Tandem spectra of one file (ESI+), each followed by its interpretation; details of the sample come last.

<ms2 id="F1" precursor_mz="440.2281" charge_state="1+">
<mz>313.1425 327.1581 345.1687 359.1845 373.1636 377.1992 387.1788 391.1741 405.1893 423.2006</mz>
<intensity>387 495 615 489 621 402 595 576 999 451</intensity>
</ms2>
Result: Composition C22H34NO8+; not identified further. A better scan would help confirm this. Observed at 7.4 min.

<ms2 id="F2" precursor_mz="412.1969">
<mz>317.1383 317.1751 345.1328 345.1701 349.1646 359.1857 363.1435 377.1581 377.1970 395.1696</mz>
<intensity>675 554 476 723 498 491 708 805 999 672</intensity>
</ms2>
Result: Ion C20H30NO8+, likely [M+NH4]+ of C20H26O8; structure open. A better scan would help confirm this. Confidence 0.93. Observed at 7.4 min.
Peak formulas, by exact mass: 395.1696 C20H27O8+ loss of NH3; 363.1435 C19H23O7+ loss of CH7NO; 349.1646 C19H25O6+ loss of CH5NO2; 345.1328 C19H21O6+ loss of CH9NO2; 317.1751 C19H25O4+ loss of CH5NO4; 317.1383 C18H21O5+ loss of C2H9NO3

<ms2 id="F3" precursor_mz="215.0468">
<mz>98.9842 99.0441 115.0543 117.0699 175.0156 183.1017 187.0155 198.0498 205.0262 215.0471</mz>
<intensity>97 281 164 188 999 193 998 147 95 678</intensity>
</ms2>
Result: Composition C9H12O4P+; not identified further. A better scan would help confirm this. Confidence 0.95. Observed at 7.2 min.
Peak formulas, by exact mass: 215.0471 C9H12O4P+ (precursor); 187.0155 C7H8O4P+ loss of C2H4; 175.0156 C6H8O4P+ loss of C3H4; 117.0699 C9H9+ loss of H3PO4; 115.0543 C9H7+ loss of H5O4P; 98.9842 H4O4P+

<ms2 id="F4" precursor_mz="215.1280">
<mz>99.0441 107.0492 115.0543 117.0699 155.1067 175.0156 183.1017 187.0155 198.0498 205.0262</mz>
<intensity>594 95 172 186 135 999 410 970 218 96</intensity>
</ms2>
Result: Composition C11H19O4+; not identified further. A better scan would help confirm this. Much of the strong signal is not assigned to this ion. Observed at 7.2 min.

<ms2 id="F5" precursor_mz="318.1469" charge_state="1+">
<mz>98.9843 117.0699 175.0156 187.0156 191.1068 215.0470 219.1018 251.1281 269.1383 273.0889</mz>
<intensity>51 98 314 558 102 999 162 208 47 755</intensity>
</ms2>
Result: Losses from the precursor: C2H7N to 273.0889. Candidate ion formulas, none certain: C14H25NO5P+, score 0.58. If right, neutral C14H24NO5P, [M+H]+. Under C14H25NO5P+: assigned ions: 273.0889 C12H18O5P+, 215.0470 C9H12O4P+, 191.1068 C12H15O2+, 187.0156 C7H8O4P+, 175.0156 C6H8O4P+, 117.0699 C9H9+, 98.9843 H4O4P+. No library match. Observed at 7.2 min.

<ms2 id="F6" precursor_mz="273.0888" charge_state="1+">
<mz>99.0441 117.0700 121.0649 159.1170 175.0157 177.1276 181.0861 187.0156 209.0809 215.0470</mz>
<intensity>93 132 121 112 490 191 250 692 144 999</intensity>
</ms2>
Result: Tentative composition C12H18O5P+. Confidence 0.78. Observed at 7.3 min.
Peak formulas, by exact mass: 215.0470 C9H12O4P+ loss of C3H6O; 187.0156 C7H8O4P+ loss of C5H10O; 177.1276 C12H17O+ loss of HO4P; 175.0157 C6H8O4P+ loss of C6H10O; 121.0649 C8H9O+; 117.0700 C9H9+; 99.0441 C5H7O2+

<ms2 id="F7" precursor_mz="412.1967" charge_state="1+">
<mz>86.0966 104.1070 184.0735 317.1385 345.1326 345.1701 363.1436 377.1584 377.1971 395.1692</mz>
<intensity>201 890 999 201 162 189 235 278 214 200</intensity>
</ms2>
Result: Losses from the precursor: NH3 to 395.1692. Candidate ion formulas, none certain: C20H30NO8+, score 0.88. Under C20H30NO8+: peaks explained: 395.1692 C20H27O8+, 363.1436 C19H23O7+, 345.1326 C19H21O6+, 317.1385 C18H21O5+. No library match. Observed at 7.3 min.

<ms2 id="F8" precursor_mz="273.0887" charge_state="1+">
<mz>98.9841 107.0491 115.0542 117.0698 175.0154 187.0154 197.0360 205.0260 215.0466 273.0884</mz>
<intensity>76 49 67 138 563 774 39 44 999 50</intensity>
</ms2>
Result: Tentative composition C12H18O5P+. Confidence 0.78. Observed at 7.2 min.
Peak formulas, by exact mass: 273.0884 C12H18O5P+ (precursor); 215.0466 C9H12O4P+ loss of C3H6O; 205.0260 C7H10O5P+ loss of C5H8; 187.0154 C7H8O4P+ loss of C5H10O; 175.0154 C6H8O4P+ loss of C6H10O; 117.0698 C9H9+; 115.0542 C9H7+; 107.0491 C7H7O+; 98.9841 H4O4P+

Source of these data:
Source given for the study: Ocean Environmental Samples
MS platform: Q Exactive
Study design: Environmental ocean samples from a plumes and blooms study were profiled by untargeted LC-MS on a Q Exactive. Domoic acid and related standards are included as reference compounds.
Method: Q Exactive LC-MS
Project: 220420 PlumesBlooms EnvMetabOrbi
